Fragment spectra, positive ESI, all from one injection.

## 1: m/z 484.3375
- DOMINANT: 448.320 [C30H42NO2+], 419.175, 339.266 [C24H35O+], 105.033 [C7H5O+]
- MAJOR: 449.320, 437.184, 401.165, 340.270, 321.254 [C24H33+], 215.178 [C16H23+], 192.100 [C11H14NO2+], 163.074 [C10H11O2+], 110.059 [C6H8NO+], 104.106 [C5H14NO+]
ID: C30H46NO4+; most likely C30H45NO4 as [M+H]+. No structure assigned. This scan alone may not settle the call. RT 6.7 min.
Possible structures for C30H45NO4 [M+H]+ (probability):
CC(CCC(=O)Nc1ccccc1O)C1CCC2C3CCC4CC(O)CCC4(C)C3CC(O)C12C (in silico), p=0.10
something else, p=0.90

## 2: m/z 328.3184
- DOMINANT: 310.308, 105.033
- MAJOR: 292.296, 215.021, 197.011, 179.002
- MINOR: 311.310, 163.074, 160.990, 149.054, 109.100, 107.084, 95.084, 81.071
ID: Ion formula C20H42NO2+; adduct and structure open. RT 6.5 min.

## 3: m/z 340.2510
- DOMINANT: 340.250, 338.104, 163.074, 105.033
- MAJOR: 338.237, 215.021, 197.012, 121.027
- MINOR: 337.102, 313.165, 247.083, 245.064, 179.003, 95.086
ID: Small ions: 95.086 C7H11+. No confident formula. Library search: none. RT 6.2 min.

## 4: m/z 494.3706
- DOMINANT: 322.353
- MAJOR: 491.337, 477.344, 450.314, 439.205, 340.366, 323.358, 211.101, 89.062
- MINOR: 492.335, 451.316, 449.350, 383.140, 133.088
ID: Losses from the precursor: NH3 to 477.344, CH3NO to 449.350. No confident formula. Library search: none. RT 7.9 min.

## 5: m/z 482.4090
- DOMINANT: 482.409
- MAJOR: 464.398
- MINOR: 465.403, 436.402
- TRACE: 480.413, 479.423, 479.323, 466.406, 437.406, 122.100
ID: Losses from the precursor: H2O to 464.398, CH2O2 to 436.402. No confident formula. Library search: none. RT 8.1 min.

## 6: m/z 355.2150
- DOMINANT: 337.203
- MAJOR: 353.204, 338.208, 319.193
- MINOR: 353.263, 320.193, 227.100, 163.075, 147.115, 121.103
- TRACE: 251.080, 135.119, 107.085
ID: Losses from the precursor: H2O to 337.203, 2 H2O to 319.193. No confident formula. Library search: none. RT 6.8 min.

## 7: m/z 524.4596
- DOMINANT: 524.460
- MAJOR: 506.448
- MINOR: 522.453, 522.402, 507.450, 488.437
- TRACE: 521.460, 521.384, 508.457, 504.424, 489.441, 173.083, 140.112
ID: Losses from the precursor: H2O to 506.448, 2 H2O to 488.437. No confident formula. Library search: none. RT 9.0 min.

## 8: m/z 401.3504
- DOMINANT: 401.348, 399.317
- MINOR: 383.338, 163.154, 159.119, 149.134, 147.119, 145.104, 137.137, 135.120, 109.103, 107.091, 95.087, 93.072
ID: Losses from the precursor: H2O to 383.338. Small ions: 163.154 C6H19N4O+, 95.087 C7H11+. No confident formula. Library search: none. RT 8.9 min.

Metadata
Organism: Homo sapiens
MS platform: impact
Study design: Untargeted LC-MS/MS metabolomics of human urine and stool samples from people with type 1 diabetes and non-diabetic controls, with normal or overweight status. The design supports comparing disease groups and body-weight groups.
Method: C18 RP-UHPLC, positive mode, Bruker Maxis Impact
Material: Urine
Dataset: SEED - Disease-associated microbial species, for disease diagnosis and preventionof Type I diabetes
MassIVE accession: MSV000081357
